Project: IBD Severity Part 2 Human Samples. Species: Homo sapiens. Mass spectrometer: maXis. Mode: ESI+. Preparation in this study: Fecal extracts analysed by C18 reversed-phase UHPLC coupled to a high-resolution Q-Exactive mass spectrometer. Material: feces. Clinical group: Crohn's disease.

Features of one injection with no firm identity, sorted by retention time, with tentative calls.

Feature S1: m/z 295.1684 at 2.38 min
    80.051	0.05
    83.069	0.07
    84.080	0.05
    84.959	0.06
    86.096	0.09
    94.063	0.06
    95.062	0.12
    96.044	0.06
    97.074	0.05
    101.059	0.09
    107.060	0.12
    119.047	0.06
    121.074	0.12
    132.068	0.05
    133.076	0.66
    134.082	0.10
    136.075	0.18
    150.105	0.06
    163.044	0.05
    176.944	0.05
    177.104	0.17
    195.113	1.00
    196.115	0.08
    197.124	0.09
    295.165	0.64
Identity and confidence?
Ion formula probably C15H23N2O4+.
Annotated peaks: 295.165: C15H23N2O4+ precursor | 195.113: C10H15N2O2+ | 136.075: C8H10NO+ | 133.076: C8H9N2+ | 121.074: C7H9N2+ | 119.047: C8H7O+ | 107.060: C6H7N2+ | 101.059: C5H9O2+ | 97.074: C5H9N2+ | 96.044: C5H6NO+ | 94.063: C6H8N+ | 86.096: C5H12N+ | 84.080: C5H10N+ | 80.051: C5H6N+

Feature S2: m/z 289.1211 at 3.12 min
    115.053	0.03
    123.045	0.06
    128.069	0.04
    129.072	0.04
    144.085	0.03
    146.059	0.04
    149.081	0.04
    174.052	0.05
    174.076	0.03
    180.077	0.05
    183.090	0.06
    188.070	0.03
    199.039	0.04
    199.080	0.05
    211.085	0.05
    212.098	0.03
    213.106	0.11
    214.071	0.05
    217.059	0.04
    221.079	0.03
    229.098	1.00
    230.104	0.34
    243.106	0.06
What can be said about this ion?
The ion is C15H17N2O4+. A better scan would help confirm this.
Annotated peaks: 229.098: C13H13N2O2+ (loss of C2H4O2) | 211.085: C13H11N2O+ (loss of C2H6O3) | 183.090: C12H11N2+ | 174.052: C10H8NO2+ | 128.069: C6H10NO2+ | 123.045: C7H7O2+

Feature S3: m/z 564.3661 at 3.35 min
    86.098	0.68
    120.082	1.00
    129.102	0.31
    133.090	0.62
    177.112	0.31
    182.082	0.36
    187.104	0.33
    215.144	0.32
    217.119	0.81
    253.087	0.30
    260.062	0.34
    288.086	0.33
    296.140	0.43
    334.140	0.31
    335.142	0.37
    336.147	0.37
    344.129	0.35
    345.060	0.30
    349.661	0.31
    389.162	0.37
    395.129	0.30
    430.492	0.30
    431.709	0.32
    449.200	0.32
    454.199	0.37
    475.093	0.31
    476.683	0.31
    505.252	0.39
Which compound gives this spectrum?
Ion formula probably C24H54NO13+. A better scan would help confirm this. Some main peaks are unassigned, so the spectrum may be mixed.

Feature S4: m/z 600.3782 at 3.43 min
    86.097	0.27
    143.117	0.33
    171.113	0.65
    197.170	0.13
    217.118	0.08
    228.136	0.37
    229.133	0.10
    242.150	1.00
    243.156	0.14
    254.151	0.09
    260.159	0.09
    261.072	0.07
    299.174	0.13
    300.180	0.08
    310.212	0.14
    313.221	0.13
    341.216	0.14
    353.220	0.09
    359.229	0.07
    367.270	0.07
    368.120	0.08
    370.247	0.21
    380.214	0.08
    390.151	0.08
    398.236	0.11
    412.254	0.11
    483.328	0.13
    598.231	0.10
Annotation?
C27H50N7O8+; most likely C27H49N7O8 as [M+H]+. No structure assigned. A better scan would help confirm this.
Annotated peaks: 483.328: C23H43N6O5+ | 353.220: C17H29N4O4+ | 229.133: C14H17N2O+ | 228.136: C15H18NO+ | 171.113: C8H15N2O2+ | 143.117: C7H15N2O+ | 86.097: C5H12N+

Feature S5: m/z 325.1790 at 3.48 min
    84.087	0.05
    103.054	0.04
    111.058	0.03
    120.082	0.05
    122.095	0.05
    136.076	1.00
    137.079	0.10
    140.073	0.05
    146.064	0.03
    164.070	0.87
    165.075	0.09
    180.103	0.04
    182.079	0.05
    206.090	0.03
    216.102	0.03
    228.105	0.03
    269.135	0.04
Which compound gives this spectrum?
Ion formula probably C16H25N2O5+. This spectrum alone may not be enough to confirm it.
Annotated peaks: 182.079: C9H12NO3+ | 180.103: C10H14NO2+ | 164.070: C9H10NO2+ | 136.076: C8H10NO+ | 122.095: C8H12N+ | 120.082: C8H10N+

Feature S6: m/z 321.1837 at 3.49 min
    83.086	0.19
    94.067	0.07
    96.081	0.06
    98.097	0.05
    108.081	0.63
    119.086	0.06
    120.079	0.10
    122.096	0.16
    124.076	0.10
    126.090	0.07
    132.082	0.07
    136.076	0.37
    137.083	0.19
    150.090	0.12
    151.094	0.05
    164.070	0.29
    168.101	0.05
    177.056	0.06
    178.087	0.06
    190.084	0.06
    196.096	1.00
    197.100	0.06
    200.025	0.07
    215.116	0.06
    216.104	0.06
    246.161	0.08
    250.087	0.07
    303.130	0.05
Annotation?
Ion formula probably C17H25N2O4+. This ion alone may not settle the call.
Annotated peaks: 215.116: C13H15N2O+ | 196.096: C10H14NO3+ | 190.084: C11H12NO2+ | 178.087: C10H12NO2+ | 168.101: C9H14NO2+ | 164.070: C9H10NO2+ | 150.090: C9H12NO+ | 136.076: C8H10NO+ | 126.090: C7H12NO+ | 124.076: C7H10NO+ | 122.096: C8H12N+ | 120.079: C8H10N+ | 119.086: C9H11+ | 108.081: C7H10N+ | 98.097: C6H12N+ | 96.081: C6H10N+ | 94.067: C6H8N+ | 83.086: C6H11+

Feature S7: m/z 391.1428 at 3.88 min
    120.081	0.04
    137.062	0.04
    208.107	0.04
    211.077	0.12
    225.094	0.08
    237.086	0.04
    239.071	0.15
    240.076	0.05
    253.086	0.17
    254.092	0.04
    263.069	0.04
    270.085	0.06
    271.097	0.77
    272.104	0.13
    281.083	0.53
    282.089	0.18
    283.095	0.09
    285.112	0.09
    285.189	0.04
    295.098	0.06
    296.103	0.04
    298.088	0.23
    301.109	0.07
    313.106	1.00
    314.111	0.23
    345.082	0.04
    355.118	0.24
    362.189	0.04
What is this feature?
C20H23O8+; most likely C20H22O8 as [M+H]+. No structure assigned.
Annotated peaks: 355.118: C20H19O6+ (loss of 2 H2O) | 313.106: C18H17O5+ (loss of C2H6O3) | 301.109: C17H17O5+ (loss of C3H6O3) | 295.098: C18H15O4+ (loss of C2H8O4) | 285.112: C17H17O4+ | 271.097: C16H15O4+ | 263.069: C17H11O3+ | 253.086: C16H13O3+ | 239.071: C15H11O3+ | 225.094: C8H17O7+
Ranked candidates for C20H22O8 [M+H]+: COc1cc(CCC(=O)O)cc(-c2cc(CCC(=O)O)cc(OC)c2O)c1O: 0.30 | COc1ccc(-c2c(CCC(=O)O)cc(OC)c(OC)c2OC)c(C(=O)O)c1: 0.04 | other: 0.66

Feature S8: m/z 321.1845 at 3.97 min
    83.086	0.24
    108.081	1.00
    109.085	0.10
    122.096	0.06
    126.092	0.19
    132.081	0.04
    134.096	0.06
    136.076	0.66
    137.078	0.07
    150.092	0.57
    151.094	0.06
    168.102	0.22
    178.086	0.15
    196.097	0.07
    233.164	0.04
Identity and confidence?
Ion formula probably C17H25N2O4+. A better scan would help confirm this.
Annotated peaks: 233.164: C14H21N2O+ (loss of C3H4O3) | 196.097: C10H14NO3+ | 178.086: C10H12NO2+ | 168.102: C9H14NO2+ | 150.092: C9H12NO+ | 136.076: C8H10NO+ | 134.096: C9H12N+ | 126.092: C7H12NO+ | 122.096: C8H12N+ | 108.081: C7H10N+ | 83.086: C6H11+

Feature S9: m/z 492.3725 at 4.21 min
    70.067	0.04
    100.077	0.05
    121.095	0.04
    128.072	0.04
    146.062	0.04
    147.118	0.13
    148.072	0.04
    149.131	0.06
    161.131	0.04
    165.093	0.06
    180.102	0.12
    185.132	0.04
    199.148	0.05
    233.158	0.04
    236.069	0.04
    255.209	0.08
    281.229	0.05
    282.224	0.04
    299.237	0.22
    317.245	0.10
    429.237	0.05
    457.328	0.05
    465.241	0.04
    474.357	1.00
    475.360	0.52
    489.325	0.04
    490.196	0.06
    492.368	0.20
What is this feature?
C29H50NO5+; most likely C29H49NO5 as [M+H]+. No structure assigned. A better scan would help confirm this.
Annotated peaks: 492.368: C29H50NO5+ precursor | 474.357: C29H48NO4+ (loss of H2O) | 457.328: C29H45O4+ (loss of H2O + NH3) | 317.245: C21H33O2+ | 299.237: C21H31O+ | 255.209: C19H27+ | 199.148: C15H19+ | 180.102: C10H14NO2+ | 149.131: C11H17+ | 100.077: C5H10NO+

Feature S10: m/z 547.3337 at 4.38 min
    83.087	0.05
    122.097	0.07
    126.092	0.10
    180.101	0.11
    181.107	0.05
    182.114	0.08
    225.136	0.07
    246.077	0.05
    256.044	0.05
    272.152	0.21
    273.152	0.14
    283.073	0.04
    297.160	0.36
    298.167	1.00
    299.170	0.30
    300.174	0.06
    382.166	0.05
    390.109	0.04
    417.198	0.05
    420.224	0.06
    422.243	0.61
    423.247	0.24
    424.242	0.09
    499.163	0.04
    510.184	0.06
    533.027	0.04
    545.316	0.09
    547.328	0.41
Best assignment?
C32H43N4O4+; most likely C32H42N4O4 as [M+H]+. No structure assigned. A better scan would help confirm this.
Annotated peaks: 547.328: C32H43N4O4+ precursor | 424.242: C26H34NO4+ | 420.224: C25H30N3O3+ | 273.152: C11H21N4O4+ | 246.077: C13H12NO4+ | 180.101: C10H14NO2+ | 126.092: C7H12NO+ | 122.097: C8H12N+ | 83.087: C6H11+

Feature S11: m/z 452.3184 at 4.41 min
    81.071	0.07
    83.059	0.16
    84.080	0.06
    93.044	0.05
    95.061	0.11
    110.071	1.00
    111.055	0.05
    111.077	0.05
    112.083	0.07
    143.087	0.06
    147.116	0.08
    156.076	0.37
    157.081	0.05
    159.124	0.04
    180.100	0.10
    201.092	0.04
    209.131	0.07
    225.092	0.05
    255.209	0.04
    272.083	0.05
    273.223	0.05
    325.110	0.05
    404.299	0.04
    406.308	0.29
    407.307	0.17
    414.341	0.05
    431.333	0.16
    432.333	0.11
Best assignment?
C24H42N3O5+; most likely C24H41N3O5 as [M+H]+. No structure assigned. A better scan would help confirm this.
Annotated peaks: 406.308: C23H40N3O3+ (loss of CH2O2) | 273.223: C19H29O+ | 255.209: C19H27+ | 225.092: C15H13O2+ | 209.131: C16H17+ | 180.100: C10H14NO2+ | 156.076: C6H10N3O2+ | 147.116: C11H15+ | 143.087: C11H11+ | 111.055: C5H7N2O+ | 110.071: C5H8N3+ | 95.061: C5H7N2+ | 93.044: C5H5N2+ | 84.080: C5H10N+ | 83.059: C4H7N2+ | 81.071: C6H9+
Ranked candidates for C24H41N3O5 [M+H]+: O=C(O)CCCCCCCCCCCCCCCCC(=O)NC(Cc1cnc[nH]1)C(=O)O (in silico): 0.09 | O=C(CCCCCCCC1OC1CCCCCCCCO)NC(Cc1cnc[nH]1)C(=O)O (in silico): 0.03 | other: 0.88

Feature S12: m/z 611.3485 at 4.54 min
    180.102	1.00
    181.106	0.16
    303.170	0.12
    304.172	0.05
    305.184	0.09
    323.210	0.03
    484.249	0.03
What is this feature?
C33H47N4O7+; most likely C33H46N4O7 as [M+H]+. No structure assigned. Class: Tetrapyrroles and derivatives.
Annotated peaks: 305.184: C17H25N2O3+ | 180.102: C10H14NO2+

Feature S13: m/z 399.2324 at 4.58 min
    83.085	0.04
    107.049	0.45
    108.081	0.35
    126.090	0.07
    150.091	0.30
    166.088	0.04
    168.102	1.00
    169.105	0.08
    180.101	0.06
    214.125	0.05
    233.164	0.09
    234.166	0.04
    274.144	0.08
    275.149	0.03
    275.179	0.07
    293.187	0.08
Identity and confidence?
C23H31N2O4+; most likely C23H30N2O4 as [M+H]+. No structure assigned.
Annotated peaks: 275.179: C21H23+ | 274.144: C16H20NO3+ | 233.164: C14H21N2O+ | 180.101: C10H14NO2+ | 168.102: C9H14NO2+ | 150.091: C9H12NO+ | 126.090: C7H12NO+ | 108.081: C7H10N+ | 107.049: C7H7O+

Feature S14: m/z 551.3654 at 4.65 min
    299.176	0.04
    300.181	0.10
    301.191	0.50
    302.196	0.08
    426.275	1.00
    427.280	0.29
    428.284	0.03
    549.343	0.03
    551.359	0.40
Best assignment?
Ion formula probably C32H47N4O4+.

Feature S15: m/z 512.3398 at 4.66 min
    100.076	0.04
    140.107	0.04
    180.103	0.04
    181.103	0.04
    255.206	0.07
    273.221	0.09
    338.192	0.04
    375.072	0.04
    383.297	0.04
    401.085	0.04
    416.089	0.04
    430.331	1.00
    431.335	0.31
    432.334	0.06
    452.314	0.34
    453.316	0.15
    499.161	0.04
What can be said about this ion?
C29H47NNaO5+; most likely C29H47NO5 as [M+Na]+. No structure assigned.
Annotated peaks: 273.221: C19H29O+ | 180.103: C10H14NO2+
Ranked candidates for C29H47NO5 [M+Na]+: CC(=O)OC1CC(CO)CNC12OC1CC3C4CCC5CC(O)CCC5(C)C4CCC3(C)C1C2C (in silico): 0.09 | CC(=O)OC1CCC2(C)C(CCC3C2CCC2(C)C3CC3OC4(NCC(CO)CC4O)C(C)C32)C1 (in silico): 0.06 | other: 0.85

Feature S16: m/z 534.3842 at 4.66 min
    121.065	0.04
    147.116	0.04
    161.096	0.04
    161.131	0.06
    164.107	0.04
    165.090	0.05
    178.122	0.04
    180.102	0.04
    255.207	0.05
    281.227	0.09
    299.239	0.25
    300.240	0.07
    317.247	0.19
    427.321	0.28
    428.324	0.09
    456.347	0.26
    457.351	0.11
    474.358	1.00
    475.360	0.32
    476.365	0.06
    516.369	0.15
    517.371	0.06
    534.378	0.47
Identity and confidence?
C31H52NO6+; most likely C31H51NO6 as [M+H]+. No structure assigned.
Annotated peaks: 534.378: C31H52NO6+ precursor | 516.369: C31H50NO5+ (loss of H2O) | 474.358: C29H48NO4+ (loss of C2H4O2) | 456.347: C29H46NO3+ (loss of C2H6O3) | 427.321: C28H43O3+ | 317.247: C21H33O2+ | 299.239: C21H31O+ | 281.227: C21H29+ | 255.207: C19H27+ | 180.102: C10H14NO2+ | 178.122: C11H16NO+ | 165.090: C10H13O2+ | 161.131: C12H17+ | 161.096: C11H13O+ | 147.116: C11H15+

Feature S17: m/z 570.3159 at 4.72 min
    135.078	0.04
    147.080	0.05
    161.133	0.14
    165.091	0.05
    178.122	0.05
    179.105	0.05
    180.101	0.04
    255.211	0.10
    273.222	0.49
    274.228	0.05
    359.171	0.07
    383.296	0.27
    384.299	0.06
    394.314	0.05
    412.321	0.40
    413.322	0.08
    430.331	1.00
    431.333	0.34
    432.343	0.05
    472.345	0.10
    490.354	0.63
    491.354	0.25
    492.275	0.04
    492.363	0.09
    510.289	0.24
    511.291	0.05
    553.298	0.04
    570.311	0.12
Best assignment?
C29H48NO8S+; most likely C29H47NO8S as [M+H]+. No structure assigned.

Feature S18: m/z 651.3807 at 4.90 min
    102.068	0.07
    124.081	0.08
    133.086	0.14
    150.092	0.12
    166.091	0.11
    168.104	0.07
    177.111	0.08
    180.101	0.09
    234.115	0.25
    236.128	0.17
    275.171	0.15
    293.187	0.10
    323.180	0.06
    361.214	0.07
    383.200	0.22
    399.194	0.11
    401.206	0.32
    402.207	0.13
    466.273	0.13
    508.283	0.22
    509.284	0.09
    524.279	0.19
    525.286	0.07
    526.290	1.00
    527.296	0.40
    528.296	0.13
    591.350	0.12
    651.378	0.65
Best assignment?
Ion formula probably C36H51N4O7+.
Annotated peaks: 651.378: C36H51N4O7+ precursor | 591.350: C34H47N4O5+ (loss of C2H4O2) | 525.286: C31H41O7+ | 399.194: C27H27O3+ | 236.128: C13H18NO3+ | 180.101: C10H14NO2+ | 150.092: C9H12NO+

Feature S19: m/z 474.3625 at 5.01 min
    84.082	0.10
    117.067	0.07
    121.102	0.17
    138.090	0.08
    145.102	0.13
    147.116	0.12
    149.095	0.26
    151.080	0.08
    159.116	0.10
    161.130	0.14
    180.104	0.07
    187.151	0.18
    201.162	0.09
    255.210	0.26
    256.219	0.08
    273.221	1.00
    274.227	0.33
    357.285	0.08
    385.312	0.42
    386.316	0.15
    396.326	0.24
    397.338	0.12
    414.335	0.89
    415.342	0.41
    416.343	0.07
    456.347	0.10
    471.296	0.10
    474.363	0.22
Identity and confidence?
Ion formula probably C29H48NO4+.
Annotated peaks: 456.347: C29H46NO3+ (loss of H2O) | 414.335: C27H44NO2+ (loss of C2H4O2) | 396.326: C27H42NO+ (loss of C2H6O3) | 385.312: C26H41O2+ (loss of C3H7NO2) | 273.221: C19H29O+ | 255.210: C19H27+ | 201.162: C15H21+ | 161.130: C12H17+ | 159.116: C12H15+ | 149.095: C10H13O+ | 147.116: C11H15+ | 145.102: C11H13+ | 138.090: C8H12NO+ | 121.102: C9H13+ | 117.067: C9H9+ | 84.082: C5H10N+
